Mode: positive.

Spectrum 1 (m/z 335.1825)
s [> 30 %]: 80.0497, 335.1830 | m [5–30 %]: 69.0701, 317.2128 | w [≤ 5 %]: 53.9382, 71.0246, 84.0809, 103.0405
Ion formula C17H28NaO5+; adduct and structure open. This ion alone may not settle the call. RT = 5.0 min

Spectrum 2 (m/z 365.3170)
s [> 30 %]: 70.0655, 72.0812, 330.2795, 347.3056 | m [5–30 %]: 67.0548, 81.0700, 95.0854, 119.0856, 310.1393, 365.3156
A weak lead: FA 18:3;O amide of putrescine, C22H40N2O2, [M+H]+. Estimated probability 0.77. RT = 5.0 min.
Peak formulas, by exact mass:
365.3156 = C22H41N2O2+ (precursor)
347.3056 = C22H39N2O+
330.2795 = C22H36NO+
119.0856 = C9H11+
95.0854 = C7H11+
81.0700 = C6H9+
72.0812 = C4H10N+
70.0655 = C4H8N+
67.0548 = C5H7+

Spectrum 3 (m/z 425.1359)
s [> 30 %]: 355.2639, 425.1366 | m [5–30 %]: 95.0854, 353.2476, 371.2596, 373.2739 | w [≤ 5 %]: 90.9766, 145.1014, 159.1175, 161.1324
Tentative composition C22H26KO6+. This ion alone may not settle the call. RT = 5.0 min

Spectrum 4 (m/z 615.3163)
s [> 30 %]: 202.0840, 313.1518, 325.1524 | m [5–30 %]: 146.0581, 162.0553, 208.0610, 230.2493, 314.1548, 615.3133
Likely Urobilinogen, CCC1=C(C)C(Cc2[nH]c(Cc3[nH]c(CC4NC(=O)C(C)=C4CC)c(C)c3CCC(=O)O)c(CCC(=O)O)c2C)NC1=O (C33H44N4O6, [M+Na]+). Class: Tetrapyrroles and derivatives. Estimated probability 0.72. RT = 5.0 min.
Chance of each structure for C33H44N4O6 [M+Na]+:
Urobilinogen, CCC1=C(C)C(Cc2[nH]c(Cc3[nH]c(CC4NC(=O)C(C)=C4CC)c(C)c3CCC(=O)O)c(CCC(=O)O)c2C)NC1=O (0.72)
CCC1=C(C)C(Cc2[nH]c(Cc3[nH]c(CC4NC(=O)C(CC)=C4C)c(C)c3CCC(=O)O)c(CCC(=O)O)c2C)NC1=O (0.08)
other (0.20)
Peak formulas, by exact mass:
615.3133 = C33H44N4NaO6+ (precursor)
230.2493 = C14H32NO+
208.0610 = C10H10NO4+
202.0840 = C10H13NNaO2+
162.0553 = C9H8NO2+
146.0581 = C7H9NNaO+

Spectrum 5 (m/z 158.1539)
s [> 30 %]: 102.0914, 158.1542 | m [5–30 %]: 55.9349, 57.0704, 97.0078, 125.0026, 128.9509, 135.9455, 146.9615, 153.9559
Ion C9H20NO+, likely [M+H]+ of C9H19NO; structure open. RT = 5.1 min

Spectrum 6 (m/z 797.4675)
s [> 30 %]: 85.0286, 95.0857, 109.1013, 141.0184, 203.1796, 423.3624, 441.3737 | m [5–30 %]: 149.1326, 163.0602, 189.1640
Tentatively Soyasaponin III, CC1(C)CC(O)C2(C)CCC3(C)C(=CCC4C5(C)CCC(OC6OC(C(=O)O)C(O)C(O)C6OC6OC(CO)C(O)C(O)C6O)C(C)(CO)C5CCC43C)C2C1 or a related isomer (C42H68O14, [M+H]+). Estimated probability 0.52. RT = 5.1 min.
Chance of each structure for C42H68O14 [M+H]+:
Soyasaponin III, CC1(C)CC(O)C2(C)CCC3(C)C(=CCC4C5(C)CCC(OC6OC(C(=O)O)C(O)C(O)C6OC6OC(CO)C(O)C(O)C6O)C(C)(CO)C5CCC43C)C2C1 (0.29)
other (0.71)
Peak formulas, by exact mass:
441.3737 = C30H49O2+
423.3624 = C30H47O+
203.1796 = C15H23+
189.1640 = C14H21+
163.0602 = C6H11O5+
149.1326 = C11H17+
141.0184 = C6H5O4+
109.1013 = C8H13+
95.0857 = C7H11+
85.0286 = C4H5O2+

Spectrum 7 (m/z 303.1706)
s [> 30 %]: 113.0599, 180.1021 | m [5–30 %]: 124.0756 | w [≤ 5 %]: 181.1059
Tentative composition C17H23N2O3+. The call may need more than this one scan. Estimated probability 0.64. RT = 5.1 min.
Chance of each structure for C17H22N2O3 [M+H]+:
CCC1=C(C)C(=O)NC1=Cc1[nH]c(C)c(CCC(=O)O)c1C (0.11)
other (0.89)
Peak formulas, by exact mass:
180.1021 = C10H14NO2+
124.0756 = C7H10NO+
113.0599 = C6H9O2+

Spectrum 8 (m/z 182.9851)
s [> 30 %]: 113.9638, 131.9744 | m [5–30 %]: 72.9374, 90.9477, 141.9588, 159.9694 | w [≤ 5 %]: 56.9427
Likely inorganic or metal-containing ion. Estimated probability 0.80. RT = 5.1 min

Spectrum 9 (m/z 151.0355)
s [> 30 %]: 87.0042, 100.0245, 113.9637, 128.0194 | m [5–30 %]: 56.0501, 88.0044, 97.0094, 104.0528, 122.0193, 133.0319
Probably not a sample metabolite as such: magnesium adduct ion, MgC5H7N2O2+. Estimated probability 0.64. RT = 5.2 min

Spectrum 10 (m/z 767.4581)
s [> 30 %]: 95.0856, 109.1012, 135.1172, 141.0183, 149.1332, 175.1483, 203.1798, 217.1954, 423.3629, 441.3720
Likely Soyasaponin IV, CC1(C)CC(O)C2(C)CCC3(C)C(=CCC4C5(C)CCC(OC6OC(C(=O)O)C(O)C(O)C6OC6OCC(O)C(O)C6O)C(C)(CO)C5CCC43C)C2C1 or a close isomer (C41H66O13, [M+H]+). Class: Prenol lipids. Estimated probability 0.89. RT = 5.2 min.
Chance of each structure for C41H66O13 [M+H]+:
Soyasaponin IV, CC1(C)CC(O)C2(C)CCC3(C)C(=CCC4C5(C)CCC(OC6OC(C(=O)O)C(O)C(O)C6OC6OCC(O)C(O)C6O)C(C)(CO)C5CCC43C)C2C1 (0.18)
other (0.82)
Peak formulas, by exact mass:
441.3720 = C30H49O2+
423.3629 = C30H47O+
217.1954 = C16H25+
203.1798 = C15H23+
175.1483 = C13H19+
149.1332 = C11H17+
141.0183 = C6H5O4+
135.1172 = C10H15+
109.1012 = C8H13+
95.0856 = C7H11+

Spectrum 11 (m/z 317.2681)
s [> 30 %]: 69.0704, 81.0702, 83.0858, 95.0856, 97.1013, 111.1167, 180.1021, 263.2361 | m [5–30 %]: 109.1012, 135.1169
Ion C18H37O4+, likely [M+H]+ of C18H36O4; structure open. Class: Fatty Acyls. Estimated probability 0.94. RT = 5.2 min.
Peak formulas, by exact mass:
263.2361 = C18H31O+
135.1169 = C10H15+
111.1167 = C8H15+
109.1012 = C8H13+
97.1013 = C7H13+
95.0856 = C7H11+
83.0858 = C6H11+
81.0702 = C6H9+
69.0704 = C5H9+

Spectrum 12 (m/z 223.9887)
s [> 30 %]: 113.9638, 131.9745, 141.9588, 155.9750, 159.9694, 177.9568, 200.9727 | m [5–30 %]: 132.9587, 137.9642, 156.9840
Likely inorganic or metal-containing ion. Estimated probability 0.80. RT = 5.2 min

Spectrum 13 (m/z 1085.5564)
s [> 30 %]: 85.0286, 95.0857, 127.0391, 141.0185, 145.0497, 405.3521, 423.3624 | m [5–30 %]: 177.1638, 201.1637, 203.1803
Low-mass fragments fit 95.0857 C7H11+, 85.0286 C4H5O2+. RT = 5.2 min

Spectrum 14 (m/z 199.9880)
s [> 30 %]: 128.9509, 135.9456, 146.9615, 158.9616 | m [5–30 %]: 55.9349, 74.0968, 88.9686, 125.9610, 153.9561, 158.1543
Likely inorganic or metal-containing ion. Estimated probability 0.80. RT = 5.2 min

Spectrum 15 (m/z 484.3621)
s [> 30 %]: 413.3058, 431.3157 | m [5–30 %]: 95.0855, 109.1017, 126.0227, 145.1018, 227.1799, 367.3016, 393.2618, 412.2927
Ion C27H50NO6+, likely [M+NH4]+ of C27H46O6; structure open. Class: Steroids and steroid derivatives. Estimated probability 0.89. RT = 5.2 min.
Chance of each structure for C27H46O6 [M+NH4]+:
CC(CCC(O)C(C)C(=O)O)C1CCC2C3C(O)CC4CC(O)CCC4(C)C3CC(O)C12C (0.13)
CC(CC(O)CC(C)C1CCC2C3C(O)CC4CC(O)CCC4(C)C3CC(O)C12C)C(=O)O (0.11)
CC(CCCC(C)C1CCC2C3C(O)C(O)C4CC(O)CCC4(C)C3CC(O)C12C)C(=O)O (0.09)
COCCOC(=O)CCC(C)C1CCC2C3C(O)CC4CC(O)CCC4(C)C3CC(O)C12C (0.07)
CC(CCCC(CO)C(=O)O)C1CCC2C3C(O)CC4CC(O)CCC4(C)C3CC(O)C12C (0.05)
other (0.55)
Peak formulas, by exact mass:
431.3157 = C27H43O4+
413.3058 = C27H41O3+
367.3016 = C26H39O+
227.1799 = C17H23+
145.1018 = C11H13+
109.1017 = C8H13+
95.0855 = C7H11+

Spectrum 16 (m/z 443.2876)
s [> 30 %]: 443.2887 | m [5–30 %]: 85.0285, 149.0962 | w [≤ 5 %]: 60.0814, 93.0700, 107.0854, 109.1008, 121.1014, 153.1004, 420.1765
Tentative composition C24H40N2NaO4+. This ion alone may not settle the call. Estimated probability 0.90. RT = 5.2 min.
Peak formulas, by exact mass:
443.2887 = C24H40N2NaO4+ (precursor)
153.1004 = C6H14N2NaO+
149.0962 = C10H13O+
121.1014 = C9H13+
109.1008 = C8H13+
107.0854 = C8H11+
93.0700 = C7H9+
85.0285 = C4H5O2+
60.0814 = C3H10N+

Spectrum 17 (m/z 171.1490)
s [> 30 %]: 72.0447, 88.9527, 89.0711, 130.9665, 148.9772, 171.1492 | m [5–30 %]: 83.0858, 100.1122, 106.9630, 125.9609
Ion C9H19N2O+, likely [M+H]+ of C9H18N2O; structure open. Some main peaks are unassigned, so the spectrum may be mixed. RT = 5.2 min

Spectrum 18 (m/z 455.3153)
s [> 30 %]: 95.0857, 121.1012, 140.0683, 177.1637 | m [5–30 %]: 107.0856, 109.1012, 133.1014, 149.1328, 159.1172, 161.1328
Ion formula C29H43O4+; adduct and structure open. Estimated probability 1.00. RT = 5.3 min.
Peak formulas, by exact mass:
177.1637 = C13H21+
161.1328 = C12H17+
159.1172 = C12H15+
149.1328 = C11H17+
133.1014 = C10H13+
121.1012 = C9H13+
109.1012 = C8H13+
107.0856 = C8H11+
95.0857 = C7H11+

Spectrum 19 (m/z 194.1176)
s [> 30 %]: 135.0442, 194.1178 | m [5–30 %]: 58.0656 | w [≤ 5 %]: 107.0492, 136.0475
[M]+ of C11H16NO2; best candidate, uncertain: (4-carboxyphenyl)methyl-trimethylazanium, C[N+](C)(C)Cc1ccc(C(=O)O)cc1. Estimated probability 0.58. RT = 5.3 min.
Chance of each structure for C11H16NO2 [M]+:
(4-carboxyphenyl)methyl-trimethylazanium, C[N+](C)(C)Cc1ccc(C(=O)O)cc1 (0.58)
(3-carboxyphenyl)methyl-trimethylazanium, C[N+](C)(C)Cc1cccc(C(=O)O)c1 (0.06)
other (0.36)
Peak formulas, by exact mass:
194.1178 = C11H16NO2+ (precursor)
135.0442 = C8H7O2+
107.0492 = C7H7O+
58.0656 = C3H8N+

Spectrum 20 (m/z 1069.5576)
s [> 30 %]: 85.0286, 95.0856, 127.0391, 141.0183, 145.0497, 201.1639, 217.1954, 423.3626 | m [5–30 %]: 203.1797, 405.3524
Likely Soyasaponin bg, CC1=C(O)C(=O)CC(OC2CC(C)(C)CC3C4=CCC5C6(C)CCC(OC7OC(C(=O)O)C(O)C(O)C7OC7OC(CO)C(O)C(O)C7OC7OC(C)C(O)C(O)C7O)C(C)(CO)C6CCC5(C)C4(C)CCC23C)O1 or a close isomer (C54H84O21, [M+H]+). Estimated probability 0.90. RT = 5.3 min.
Chance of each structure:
Soyasaponin bg, CC1=C(O)C(=O)CC(OC2CC(C)(C)CC3C4=CCC5C6(C)CCC(OC7OC(C(=O)O)C(O)C(O)C7OC7OC(CO)C(O)C(O)C7OC7OC(C)C(O)C(O)C7O)C(C)(CO)C6CCC5(C)C4(C)CCC23C)O1 as [M+H]+ (0.21)
Primulic acid, CC1OC(OC2C(OC3CCC4(C)C(CCC5(C)C4CC=C4C6CC(C)(C)CCC6(CO)C(O)CC45C)C3(C)C)OC(C(=O)O)C(OC3OC(COC4OC(CO)C(O)C(O)C4O)C(O)C(O)C3O)C2O)C(O)C(O)C1O as [M+H-2H2O]+ (0.03)
other (0.76)
Peak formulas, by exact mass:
423.3626 = C30H47O+
405.3524 = C30H45+
217.1954 = C16H25+
203.1797 = C15H23+
201.1639 = C15H21+
145.0497 = C6H9O4+
141.0183 = C6H5O4+
127.0391 = C6H7O3+
95.0856 = C7H11+
85.0286 = C4H5O2+

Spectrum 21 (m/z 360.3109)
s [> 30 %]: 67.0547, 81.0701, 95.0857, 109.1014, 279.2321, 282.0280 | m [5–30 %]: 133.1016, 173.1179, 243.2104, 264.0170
Tentative composition C20H42NO4+. Estimated probability 0.63. RT = 5.3 min.
Peak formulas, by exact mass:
279.2321 = C18H31O2+
243.2104 = C18H27+
173.1179 = C9H17O3+
133.1016 = C10H13+
109.1014 = C8H13+
95.0857 = C7H11+
81.0701 = C6H9+
67.0547 = C5H7+

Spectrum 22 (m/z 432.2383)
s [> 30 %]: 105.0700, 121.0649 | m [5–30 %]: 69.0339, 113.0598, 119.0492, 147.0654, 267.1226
Tentative composition C24H34NO6+. Estimated probability 0.85. RT = 5.3 min.
Peak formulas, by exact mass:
267.1226 = C14H19O5+
147.0654 = C6H11O4+
121.0649 = C8H9O+
119.0492 = C8H7O+
113.0598 = C6H9O2+
105.0700 = C8H9+
69.0339 = C4H5O+

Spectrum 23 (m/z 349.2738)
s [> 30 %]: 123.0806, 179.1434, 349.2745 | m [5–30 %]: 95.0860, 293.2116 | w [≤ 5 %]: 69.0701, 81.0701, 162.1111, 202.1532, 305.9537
Ion C22H37O3+, likely [M+H]+ of C22H36O3; structure open. Estimated probability 0.81. RT = 5.4 min.
Chance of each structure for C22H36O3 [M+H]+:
12,15-Epoxy-13,14-dimethyleicosa-10,12,14-trienoic acid, CCCCCc1oc(C=CCCCCCCCCC(=O)O)c(C)c1C (0.20)
other (0.80)
Peak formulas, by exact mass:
349.2745 = C22H37O3+ (precursor)
293.2116 = C18H29O3+
179.1434 = C12H19O+
123.0806 = C8H11O+
95.0860 = C7H11+
81.0701 = C6H9+
69.0701 = C5H9+

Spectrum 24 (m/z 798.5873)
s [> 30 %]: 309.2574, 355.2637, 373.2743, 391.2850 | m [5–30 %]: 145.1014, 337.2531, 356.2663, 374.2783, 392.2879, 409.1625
Likely 12-Ketolithocholic acid, CC(CCC(=O)O)C1CCC2C3CCC4CC(O)CCC4(C)C3CC(=O)C12C or a close isomer (C24H38O4, [2M+NH4]+). Class: Steroids and steroid derivatives. This ion alone may not settle the call. Estimated probability 0.78. RT = 5.4 min.
Peak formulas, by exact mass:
391.2850 = C24H39O4+
373.2743 = C24H37O3+
355.2637 = C24H35O2+
337.2531 = C24H33O+
309.2574 = C23H33+
145.1014 = C11H13+

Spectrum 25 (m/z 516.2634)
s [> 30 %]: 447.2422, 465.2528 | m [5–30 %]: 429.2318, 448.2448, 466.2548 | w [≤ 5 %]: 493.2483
Tentative formulas, best first: C25H42NO8S+ (82% of fragment height). Assuming C25H42NO8S+: assigned ions: 447.2422 C22H39O7S+, 429.2318 C22H37O6S+. RT = 5.4 min

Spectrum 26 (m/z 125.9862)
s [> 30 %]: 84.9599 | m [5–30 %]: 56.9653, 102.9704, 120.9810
Probably not a sample metabolite as such: calcium adduct ion, CaC3H4NO2+. Estimated probability 0.65. RT = 5.4 min

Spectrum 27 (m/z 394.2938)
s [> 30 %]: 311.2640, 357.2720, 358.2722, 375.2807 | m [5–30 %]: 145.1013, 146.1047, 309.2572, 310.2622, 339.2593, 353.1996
Tentative composition C23H40NO4+. This scan alone may not settle the call. Some main peaks are unassigned, so the spectrum may be mixed. RT = 5.4 min

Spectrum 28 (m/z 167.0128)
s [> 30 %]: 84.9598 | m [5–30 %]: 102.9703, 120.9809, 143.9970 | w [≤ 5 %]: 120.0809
Likely inorganic or metal-containing ion. Estimated probability 0.80. RT = 5.5 min

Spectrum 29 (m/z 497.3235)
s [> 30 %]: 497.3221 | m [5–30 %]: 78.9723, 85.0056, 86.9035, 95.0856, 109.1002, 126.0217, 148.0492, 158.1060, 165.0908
Tentative composition C29H46NaO5+. This ion alone may not settle the call. Estimated probability 0.87. RT = 5.5 min.
Peak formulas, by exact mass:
497.3221 = C29H46NaO5+ (precursor)
165.0908 = C10H13O2+
95.0856 = C7H11+

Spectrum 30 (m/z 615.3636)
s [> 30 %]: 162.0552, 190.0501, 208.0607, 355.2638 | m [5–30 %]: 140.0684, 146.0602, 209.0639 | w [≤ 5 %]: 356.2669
Tentative composition C34H51N2O8+. Class: Steroids and steroid derivatives. Estimated probability 0.65. RT = 5.5 min.
Peak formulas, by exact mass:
355.2638 = C24H35O2+
208.0607 = C10H10NO4+
190.0501 = C10H8NO3+
162.0552 = C9H8NO2+
146.0602 = C9H8NO+

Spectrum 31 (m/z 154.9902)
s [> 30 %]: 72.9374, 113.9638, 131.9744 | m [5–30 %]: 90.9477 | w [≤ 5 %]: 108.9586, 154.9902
Likely inorganic or metal-containing ion. Estimated probability 0.80. RT = 5.6 min

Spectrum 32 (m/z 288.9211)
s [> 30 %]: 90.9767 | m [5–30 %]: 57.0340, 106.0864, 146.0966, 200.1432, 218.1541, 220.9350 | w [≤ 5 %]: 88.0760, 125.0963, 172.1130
Low-mass fragments fit 57.0340 C3H5O+. RT = 5.6 min

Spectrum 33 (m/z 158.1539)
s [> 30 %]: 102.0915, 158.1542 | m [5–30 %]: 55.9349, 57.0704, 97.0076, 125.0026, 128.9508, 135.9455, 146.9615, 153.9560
Ion C9H20NO+, likely [M+H]+ of C9H19NO; structure open. RT = 5.6 min

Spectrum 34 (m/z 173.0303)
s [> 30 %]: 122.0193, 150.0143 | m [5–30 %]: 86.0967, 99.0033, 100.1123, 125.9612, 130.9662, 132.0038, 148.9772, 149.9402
No annotation. RT = 5.6 min
